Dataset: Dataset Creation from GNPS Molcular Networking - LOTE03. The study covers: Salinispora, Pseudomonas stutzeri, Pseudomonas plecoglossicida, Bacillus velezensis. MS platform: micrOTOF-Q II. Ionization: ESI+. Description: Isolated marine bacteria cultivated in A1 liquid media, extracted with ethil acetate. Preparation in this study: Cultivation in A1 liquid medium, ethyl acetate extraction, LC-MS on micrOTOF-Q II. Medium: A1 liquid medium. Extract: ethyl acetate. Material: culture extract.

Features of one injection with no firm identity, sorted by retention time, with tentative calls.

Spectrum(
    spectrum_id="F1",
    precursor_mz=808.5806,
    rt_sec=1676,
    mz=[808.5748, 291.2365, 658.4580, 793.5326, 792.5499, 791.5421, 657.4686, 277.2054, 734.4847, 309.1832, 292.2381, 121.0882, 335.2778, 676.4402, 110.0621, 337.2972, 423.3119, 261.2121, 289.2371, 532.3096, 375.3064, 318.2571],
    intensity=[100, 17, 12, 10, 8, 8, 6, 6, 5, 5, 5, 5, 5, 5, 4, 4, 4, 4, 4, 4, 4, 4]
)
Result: Fragments with one fitting formula: 110.0621 C6H8NO+.

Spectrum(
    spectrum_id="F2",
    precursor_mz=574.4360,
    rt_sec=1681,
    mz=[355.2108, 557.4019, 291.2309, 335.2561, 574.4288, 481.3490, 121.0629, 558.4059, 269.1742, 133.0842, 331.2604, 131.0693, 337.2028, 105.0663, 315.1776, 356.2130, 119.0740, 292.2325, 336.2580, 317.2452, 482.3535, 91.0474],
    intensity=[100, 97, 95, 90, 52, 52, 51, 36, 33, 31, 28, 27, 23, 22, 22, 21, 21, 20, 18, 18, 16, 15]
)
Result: Peaks explained: 557.4019 C31H57O8+, 481.3490 C28H49O6+, 291.2309 C19H31O2+, 269.1742 C15H25O4+, 131.0693 C6H11O3+. Tentative composition C31H60NO8+.

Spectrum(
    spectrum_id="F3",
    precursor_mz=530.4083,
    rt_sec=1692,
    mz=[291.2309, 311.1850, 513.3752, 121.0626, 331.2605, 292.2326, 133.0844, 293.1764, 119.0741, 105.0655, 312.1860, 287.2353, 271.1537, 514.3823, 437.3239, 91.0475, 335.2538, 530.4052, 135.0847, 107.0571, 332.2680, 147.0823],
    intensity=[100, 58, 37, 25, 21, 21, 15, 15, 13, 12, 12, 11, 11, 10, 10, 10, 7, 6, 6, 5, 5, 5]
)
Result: Tentative composition C29H56NO7+. (p = 0.78)

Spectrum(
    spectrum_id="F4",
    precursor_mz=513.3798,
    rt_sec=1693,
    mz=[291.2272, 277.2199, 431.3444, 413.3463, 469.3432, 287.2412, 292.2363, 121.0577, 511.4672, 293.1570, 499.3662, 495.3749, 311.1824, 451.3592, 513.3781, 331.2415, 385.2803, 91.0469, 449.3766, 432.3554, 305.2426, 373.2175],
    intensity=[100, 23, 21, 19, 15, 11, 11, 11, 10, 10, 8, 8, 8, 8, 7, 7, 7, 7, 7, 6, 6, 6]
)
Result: Tentative composition C29H53O7+. This ion alone may not settle the call. Some main peaks are unassigned, so the spectrum may be mixed.

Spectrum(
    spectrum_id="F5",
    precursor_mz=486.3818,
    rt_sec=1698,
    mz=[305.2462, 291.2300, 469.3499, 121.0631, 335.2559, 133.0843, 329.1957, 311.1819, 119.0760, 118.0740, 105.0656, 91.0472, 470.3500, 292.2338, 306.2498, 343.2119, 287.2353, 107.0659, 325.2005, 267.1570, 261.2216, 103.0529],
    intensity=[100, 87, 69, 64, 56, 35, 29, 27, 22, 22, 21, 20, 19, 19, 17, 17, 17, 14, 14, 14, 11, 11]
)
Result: Mass differences fit NH3 to 469.3499. Tentative composition C27H52NO6+. Some main peaks are unassigned, so the spectrum may be mixed.

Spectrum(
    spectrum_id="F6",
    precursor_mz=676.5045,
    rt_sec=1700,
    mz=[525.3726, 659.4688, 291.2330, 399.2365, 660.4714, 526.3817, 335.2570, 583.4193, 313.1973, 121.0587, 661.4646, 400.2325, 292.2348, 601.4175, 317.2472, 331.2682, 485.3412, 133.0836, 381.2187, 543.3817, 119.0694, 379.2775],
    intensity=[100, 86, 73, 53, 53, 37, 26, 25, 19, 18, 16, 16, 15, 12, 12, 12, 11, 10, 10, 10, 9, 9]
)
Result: Assigned ions: 660.4714 C35H66NO10+, 659.4688 C36H67O10+, 291.2330 C19H31O2+. Tentative composition C36H70NO10+. (p = 0.73)

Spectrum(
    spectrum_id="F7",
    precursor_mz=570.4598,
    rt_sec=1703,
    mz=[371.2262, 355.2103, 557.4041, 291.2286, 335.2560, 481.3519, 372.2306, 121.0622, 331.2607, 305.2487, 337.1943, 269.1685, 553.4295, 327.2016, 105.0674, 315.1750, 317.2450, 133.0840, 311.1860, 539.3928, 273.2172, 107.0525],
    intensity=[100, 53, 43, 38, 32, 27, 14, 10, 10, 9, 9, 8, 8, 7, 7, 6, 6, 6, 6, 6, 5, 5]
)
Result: Tentative composition C29H64NO9+. This scan alone may not settle the call. Some main peaks are unassigned, so the spectrum may be mixed.

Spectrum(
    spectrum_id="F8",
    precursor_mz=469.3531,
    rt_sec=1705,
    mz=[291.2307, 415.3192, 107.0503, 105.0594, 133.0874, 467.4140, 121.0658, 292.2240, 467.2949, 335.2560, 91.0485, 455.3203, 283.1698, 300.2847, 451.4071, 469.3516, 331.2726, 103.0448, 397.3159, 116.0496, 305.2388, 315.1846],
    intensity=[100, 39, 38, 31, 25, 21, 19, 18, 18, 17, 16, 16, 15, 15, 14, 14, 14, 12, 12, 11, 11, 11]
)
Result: Mass differences fit 3 H2O to 415.3192.

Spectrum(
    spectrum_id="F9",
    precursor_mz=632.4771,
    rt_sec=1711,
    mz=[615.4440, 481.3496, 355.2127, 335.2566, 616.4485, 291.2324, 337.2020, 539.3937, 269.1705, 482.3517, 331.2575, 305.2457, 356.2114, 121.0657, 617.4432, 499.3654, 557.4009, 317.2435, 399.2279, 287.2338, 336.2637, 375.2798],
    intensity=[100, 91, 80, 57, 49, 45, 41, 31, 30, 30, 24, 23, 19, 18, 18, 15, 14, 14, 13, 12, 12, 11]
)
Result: Mass differences fit NH3 to 615.4440. Tentative composition C34H66NO9+. (p = 0.59)

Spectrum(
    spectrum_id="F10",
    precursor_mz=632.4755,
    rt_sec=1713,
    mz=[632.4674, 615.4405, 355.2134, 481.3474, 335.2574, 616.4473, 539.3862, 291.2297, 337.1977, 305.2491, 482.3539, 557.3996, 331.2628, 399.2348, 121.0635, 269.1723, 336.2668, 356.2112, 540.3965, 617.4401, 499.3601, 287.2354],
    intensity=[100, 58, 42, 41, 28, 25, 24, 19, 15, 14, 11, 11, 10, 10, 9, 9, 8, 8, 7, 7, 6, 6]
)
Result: Tentative composition C34H66NO9+. (p = 0.59)

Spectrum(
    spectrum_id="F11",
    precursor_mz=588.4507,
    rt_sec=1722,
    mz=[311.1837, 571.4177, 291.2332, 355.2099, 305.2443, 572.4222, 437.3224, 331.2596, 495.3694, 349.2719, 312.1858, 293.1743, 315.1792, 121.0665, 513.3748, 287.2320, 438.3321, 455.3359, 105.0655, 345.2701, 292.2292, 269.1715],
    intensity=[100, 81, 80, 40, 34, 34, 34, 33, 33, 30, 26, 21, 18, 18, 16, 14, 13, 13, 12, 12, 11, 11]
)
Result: Mass differences fit NH3 to 571.4177. Tentative composition C32H62NO8+. (p = 0.79)

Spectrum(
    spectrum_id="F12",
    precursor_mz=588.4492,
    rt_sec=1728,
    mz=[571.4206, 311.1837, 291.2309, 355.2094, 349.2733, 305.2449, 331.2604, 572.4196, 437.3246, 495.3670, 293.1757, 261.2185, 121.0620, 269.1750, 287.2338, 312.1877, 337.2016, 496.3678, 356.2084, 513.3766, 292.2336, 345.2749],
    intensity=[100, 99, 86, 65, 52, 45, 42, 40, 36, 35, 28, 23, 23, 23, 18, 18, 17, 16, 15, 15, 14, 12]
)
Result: Mass differences fit NH3 to 571.4206.

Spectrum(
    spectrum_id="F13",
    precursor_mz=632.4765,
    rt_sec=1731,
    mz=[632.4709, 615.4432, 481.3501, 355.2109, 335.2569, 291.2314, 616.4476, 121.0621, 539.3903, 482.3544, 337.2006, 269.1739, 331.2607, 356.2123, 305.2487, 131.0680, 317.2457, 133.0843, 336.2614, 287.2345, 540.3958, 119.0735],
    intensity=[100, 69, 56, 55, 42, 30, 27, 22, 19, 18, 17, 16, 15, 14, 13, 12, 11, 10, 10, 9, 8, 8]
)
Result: Mass differences fit NH3 to 615.4432. Fragments: 615.4432 C34H63O9+, 539.3903 C31H55O7+, 337.2006 C19H29O5+, 335.2569 C21H35O3+, 291.2314 C19H31O2+, 269.1739 C15H25O4+. Tentative composition C34H66NO9+. (p = 0.59)

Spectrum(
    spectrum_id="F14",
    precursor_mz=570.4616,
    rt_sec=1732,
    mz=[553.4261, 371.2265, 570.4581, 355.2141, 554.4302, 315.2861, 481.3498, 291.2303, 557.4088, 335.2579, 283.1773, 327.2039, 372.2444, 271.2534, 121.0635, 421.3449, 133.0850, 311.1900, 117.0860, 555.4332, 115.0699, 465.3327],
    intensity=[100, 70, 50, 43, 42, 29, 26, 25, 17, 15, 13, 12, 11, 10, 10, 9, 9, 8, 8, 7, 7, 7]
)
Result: Tentative composition C29H64NO9+. Class: Organooxygen compounds. This scan alone may not settle the call. (p = 0.79)

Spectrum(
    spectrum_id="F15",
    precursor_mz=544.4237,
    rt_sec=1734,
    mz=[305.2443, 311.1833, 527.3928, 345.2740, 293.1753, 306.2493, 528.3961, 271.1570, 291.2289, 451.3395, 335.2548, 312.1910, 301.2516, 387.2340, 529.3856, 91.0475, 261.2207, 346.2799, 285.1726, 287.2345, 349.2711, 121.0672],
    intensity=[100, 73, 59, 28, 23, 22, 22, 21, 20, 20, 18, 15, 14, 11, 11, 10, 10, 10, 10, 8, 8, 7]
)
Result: Mass differences fit NH3 to 527.3928. Main product ions: 527.3928 C30H55O7+, 451.3395 C27H47O5+, 293.1753 C17H25O4+, 291.2289 C19H31O2+. Tentative composition C30H58NO7+.

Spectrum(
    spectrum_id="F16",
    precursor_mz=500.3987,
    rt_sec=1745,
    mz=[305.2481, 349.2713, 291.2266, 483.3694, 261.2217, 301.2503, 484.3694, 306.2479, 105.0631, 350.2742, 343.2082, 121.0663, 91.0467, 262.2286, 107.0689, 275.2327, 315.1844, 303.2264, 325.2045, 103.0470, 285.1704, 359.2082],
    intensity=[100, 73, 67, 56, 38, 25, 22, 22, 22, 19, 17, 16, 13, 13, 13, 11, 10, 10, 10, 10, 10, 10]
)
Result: Mass differences fit NH3 to 483.3694. Tentative composition C28H54NO6+. Some main peaks are unassigned, so the spectrum may be mixed.

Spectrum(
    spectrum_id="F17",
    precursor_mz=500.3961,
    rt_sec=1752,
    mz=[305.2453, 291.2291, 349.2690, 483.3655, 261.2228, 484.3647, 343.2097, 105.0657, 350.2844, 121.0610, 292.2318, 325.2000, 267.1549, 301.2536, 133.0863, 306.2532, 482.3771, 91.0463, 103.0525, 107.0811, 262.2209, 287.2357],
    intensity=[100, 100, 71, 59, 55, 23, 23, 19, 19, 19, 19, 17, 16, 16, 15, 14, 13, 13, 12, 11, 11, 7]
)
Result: Mass differences fit NH3 to 483.3655. Tentative composition C28H54NO6+. Some main peaks are unassigned, so the spectrum may be mixed.

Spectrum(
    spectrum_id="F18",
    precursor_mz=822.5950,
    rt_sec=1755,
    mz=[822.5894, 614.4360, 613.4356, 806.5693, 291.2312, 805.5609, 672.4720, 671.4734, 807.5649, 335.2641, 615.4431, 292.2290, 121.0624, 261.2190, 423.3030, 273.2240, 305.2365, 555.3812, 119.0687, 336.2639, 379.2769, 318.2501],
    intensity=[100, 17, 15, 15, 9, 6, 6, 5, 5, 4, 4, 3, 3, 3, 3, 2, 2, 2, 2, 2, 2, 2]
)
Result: Mass differences fit NH3 to 805.5609. Fragments with one fitting formula: 119.0687 C5H11O3+.

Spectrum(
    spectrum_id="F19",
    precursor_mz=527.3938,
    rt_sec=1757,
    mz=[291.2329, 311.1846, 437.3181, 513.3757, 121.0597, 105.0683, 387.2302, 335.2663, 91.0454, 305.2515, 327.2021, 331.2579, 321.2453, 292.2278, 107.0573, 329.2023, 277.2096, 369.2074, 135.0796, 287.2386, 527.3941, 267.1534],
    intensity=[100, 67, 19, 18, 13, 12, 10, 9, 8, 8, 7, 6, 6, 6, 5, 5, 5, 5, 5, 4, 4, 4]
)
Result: Tentative composition C30H55O7+. This ion alone may not settle the call. (p = 0.62)

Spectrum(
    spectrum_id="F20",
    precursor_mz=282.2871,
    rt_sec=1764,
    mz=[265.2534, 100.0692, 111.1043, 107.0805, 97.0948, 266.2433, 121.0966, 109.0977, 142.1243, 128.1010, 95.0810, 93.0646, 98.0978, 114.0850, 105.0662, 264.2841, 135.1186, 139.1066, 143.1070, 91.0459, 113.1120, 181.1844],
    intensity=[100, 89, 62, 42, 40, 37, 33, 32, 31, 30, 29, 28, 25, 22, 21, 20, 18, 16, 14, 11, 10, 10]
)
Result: Unassigned.

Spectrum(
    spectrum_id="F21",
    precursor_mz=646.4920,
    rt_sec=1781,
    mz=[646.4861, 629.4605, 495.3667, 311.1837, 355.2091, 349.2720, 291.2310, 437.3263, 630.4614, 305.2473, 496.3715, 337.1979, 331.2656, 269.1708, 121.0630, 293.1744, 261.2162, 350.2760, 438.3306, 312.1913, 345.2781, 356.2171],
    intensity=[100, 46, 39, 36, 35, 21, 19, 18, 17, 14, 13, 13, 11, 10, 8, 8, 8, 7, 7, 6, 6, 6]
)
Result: Mass differences fit NH3 to 629.4605. Fragment formulas: 629.4605 C35H65O9+, 311.1837 C17H27O5+. Tentative composition C35H68NO9+. (p = 0.63)

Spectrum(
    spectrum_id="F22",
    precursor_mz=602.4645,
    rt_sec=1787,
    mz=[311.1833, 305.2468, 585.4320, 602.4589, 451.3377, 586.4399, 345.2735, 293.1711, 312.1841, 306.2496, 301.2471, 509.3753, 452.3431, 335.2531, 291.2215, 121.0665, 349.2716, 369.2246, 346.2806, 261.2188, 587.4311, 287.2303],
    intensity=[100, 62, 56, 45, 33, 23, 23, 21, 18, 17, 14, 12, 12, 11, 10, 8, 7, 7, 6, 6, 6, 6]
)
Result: Mass differences fit NH3 to 585.4320. Main product ions: 585.4320 C33H61O8+, 305.2468 C20H33O2+, 261.2188 C18H29O+, 121.0665 C8H9O+. Tentative composition C33H64NO8+. (p = 0.65)
